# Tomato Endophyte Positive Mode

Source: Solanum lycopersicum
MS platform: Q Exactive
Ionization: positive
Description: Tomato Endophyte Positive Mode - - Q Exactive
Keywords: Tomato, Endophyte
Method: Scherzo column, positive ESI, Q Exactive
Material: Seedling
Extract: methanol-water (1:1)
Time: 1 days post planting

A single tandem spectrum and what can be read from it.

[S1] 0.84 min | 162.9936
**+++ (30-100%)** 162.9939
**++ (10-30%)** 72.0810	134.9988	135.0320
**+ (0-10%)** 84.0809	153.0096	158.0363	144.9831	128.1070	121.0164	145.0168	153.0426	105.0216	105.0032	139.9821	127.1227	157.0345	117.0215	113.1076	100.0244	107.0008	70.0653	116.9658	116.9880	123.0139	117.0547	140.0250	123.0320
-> Likely calcium adduct ion: CaC6H5NO2+. A better scan would help confirm this. Estimated probability 0.70.
